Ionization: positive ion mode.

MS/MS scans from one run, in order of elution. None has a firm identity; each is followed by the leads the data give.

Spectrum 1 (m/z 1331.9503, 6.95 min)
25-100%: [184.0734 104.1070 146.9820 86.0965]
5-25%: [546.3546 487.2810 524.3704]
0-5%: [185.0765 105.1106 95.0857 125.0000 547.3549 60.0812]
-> By mass alone: 104.1070 C5H14NO+, 86.0965 C5H12N+. Possible markers: 104.1070 (choline).

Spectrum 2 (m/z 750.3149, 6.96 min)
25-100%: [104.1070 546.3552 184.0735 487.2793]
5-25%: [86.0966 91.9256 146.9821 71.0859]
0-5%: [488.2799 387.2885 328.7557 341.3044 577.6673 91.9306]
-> By mass alone: 104.1070 C5H14NO+, 86.0966 C5H12N+, 71.0859 C5H11+. Possible markers: 104.1070 (choline).

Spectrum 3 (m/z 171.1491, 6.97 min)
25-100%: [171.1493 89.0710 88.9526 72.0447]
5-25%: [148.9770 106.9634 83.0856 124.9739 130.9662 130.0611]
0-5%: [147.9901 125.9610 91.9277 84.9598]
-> C9H19N2O+; most likely C9H18N2O as [M+H]+. No structure assigned. Estimated probability 0.87.
Assigned peaks: m/z 72.0447 C3H6NO+ | m/z 83.0856 C6H11+ | m/z 89.0710 C3H9N2O+ | m/z 171.1493 precursor
Ranked candidates for C9H18N2O [M+H]+: 3-Cyclohexyl-1,1-dimethylurea, CN(C)C(=O)NC1CCCCC1 31% | 1-Cyclohexyl-3-ethylurea, CCNC(=O)NC1CCCCC1 4% | other 65%

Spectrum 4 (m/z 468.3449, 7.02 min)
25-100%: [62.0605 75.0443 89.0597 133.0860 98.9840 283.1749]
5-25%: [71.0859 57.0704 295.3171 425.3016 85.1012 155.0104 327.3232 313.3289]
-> Likely the lipid LPE O-18:0 (C23H50NO6P, [M+H]+). Estimated probability 0.70.
Assigned peaks: m/z 57.0704 C4H9+ | m/z 62.0605 C2H8NO+ | m/z 71.0859 C5H11+ | m/z 75.0443 C3H7O2+ | m/z 85.1012 C6H13+ | m/z 98.9840 H4O4P+ | m/z 155.0104 C3H8O5P+ | m/z 425.3016 C21H46O6P+

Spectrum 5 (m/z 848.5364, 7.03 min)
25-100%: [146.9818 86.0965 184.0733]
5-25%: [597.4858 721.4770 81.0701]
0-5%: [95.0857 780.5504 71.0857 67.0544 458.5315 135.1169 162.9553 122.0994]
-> By mass alone: 86.0965 C5H12N+, 81.0701 C6H9+.

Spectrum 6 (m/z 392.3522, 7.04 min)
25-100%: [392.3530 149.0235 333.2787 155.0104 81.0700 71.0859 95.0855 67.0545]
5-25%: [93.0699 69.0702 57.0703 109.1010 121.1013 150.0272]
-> Ion formula C25H46NO2+; adduct and structure open. A better scan would help confirm this. Estimated probability 0.92.
Assigned peaks: m/z 57.0703 C4H9+ | m/z 67.0545 C5H7+ | m/z 69.0702 C5H9+ | m/z 71.0859 C5H11+ | m/z 81.0700 C6H9+ | m/z 93.0699 C7H9+ | m/z 95.0855 C7H11+ | m/z 109.1010 C8H13+ | m/z 121.1013 C9H13+ | m/z 333.2787 C22H37O2+ | m/z 392.3530 precursor

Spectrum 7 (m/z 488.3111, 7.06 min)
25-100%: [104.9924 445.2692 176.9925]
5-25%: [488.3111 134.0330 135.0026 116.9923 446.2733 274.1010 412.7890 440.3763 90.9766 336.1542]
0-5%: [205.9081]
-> Ion formula C23H48NNaO6P+; adduct and structure open. Likely class: Glycerophospholipids. Estimated probability 0.99.
Assigned peaks: m/z 176.9925 C3H7NaO5P+ | m/z 336.1542 C12H28NNaO6P+ | m/z 445.2692 C21H43NaO6P+ | m/z 488.3111 precursor

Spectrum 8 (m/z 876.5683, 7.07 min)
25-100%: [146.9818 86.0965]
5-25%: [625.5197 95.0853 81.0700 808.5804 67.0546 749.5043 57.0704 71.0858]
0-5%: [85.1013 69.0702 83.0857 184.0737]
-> By mass alone: 95.0853 C7H11+, 86.0965 C5H12N+, 81.0700 C6H9+, 71.0858 C5H11+, 67.0546 C5H7+, 57.0704 C4H9+.

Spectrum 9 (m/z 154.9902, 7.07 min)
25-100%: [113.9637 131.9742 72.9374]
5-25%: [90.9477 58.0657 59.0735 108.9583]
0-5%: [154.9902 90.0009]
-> Reads as inorganic or metal-containing ion. Estimated probability 0.80.

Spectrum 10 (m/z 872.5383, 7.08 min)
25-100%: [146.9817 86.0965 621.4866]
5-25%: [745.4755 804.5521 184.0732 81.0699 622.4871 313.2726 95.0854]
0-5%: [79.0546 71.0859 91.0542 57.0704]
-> By mass alone: 95.0854 C7H11+, 86.0965 C5H12N+, 81.0699 C6H9+.

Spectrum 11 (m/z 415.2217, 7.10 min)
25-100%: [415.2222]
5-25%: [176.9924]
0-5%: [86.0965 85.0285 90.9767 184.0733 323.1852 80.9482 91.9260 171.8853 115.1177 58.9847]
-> By mass alone: 86.0965 C5H12N+, 85.0285 C4H5O2+.

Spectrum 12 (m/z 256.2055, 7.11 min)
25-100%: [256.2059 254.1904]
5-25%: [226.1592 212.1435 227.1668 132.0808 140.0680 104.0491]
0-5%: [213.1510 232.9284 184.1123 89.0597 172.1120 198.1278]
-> Tentative composition C18H26N+. Estimated probability 0.89.
Assigned peaks: m/z 104.0491 C7H6N+ | m/z 132.0808 C9H10N+ | m/z 172.1120 C12H14N+ | m/z 184.1123 C13H14N+ | m/z 198.1278 C14H16N+ | m/z 212.1435 C15H18N+ | m/z 213.1510 C15H19N+• | m/z 226.1592 C16H20N+ | m/z 227.1668 C16H21N+• | m/z 256.2059 precursor

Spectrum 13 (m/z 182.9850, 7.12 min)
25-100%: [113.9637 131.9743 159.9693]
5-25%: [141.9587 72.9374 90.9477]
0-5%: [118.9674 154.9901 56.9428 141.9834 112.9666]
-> Reads as inorganic or metal-containing ion. Estimated probability 0.80.

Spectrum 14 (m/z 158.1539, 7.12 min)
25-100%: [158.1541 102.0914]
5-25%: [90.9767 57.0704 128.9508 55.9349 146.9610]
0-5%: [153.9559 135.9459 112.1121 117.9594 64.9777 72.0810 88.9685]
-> C9H20NO+; most likely C9H19NO as [M+H]+. No structure assigned. Estimated probability 0.87.
Assigned peaks: m/z 57.0704 C4H9+ | m/z 102.0914 C5H12NO+ | m/z 112.1121 C7H14N+ | m/z 158.1541 precursor
Ranked candidates for C9H19NO [M+H]+: 3-methyl-N-(2-methylpropyl)butanamide, CC(C)CNC(=O)CC(C)C 6% | N-(2-methylpropyl)pentanamide, CCCCC(=O)NCC(C)C 6% | N,N-dibutylformamide, CCCCN(C=O)CCCC 5% | other 83%

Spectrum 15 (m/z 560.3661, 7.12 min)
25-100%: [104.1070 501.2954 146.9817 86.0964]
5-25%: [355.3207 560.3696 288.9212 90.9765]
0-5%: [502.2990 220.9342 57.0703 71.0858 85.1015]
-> Likely the lipid LPC 19:0 (C27H56NO7P, [M+Na]+). Estimated probability 0.89.
Assigned peaks: m/z 86.0964 C5H12N+ | m/z 104.1070 C5H14NO+ | m/z 146.9817 C2H5NaO4P+ | m/z 355.3207 C22H43O3+ | m/z 501.2954 C24H47NaO7P+ | m/z 560.3696 precursor
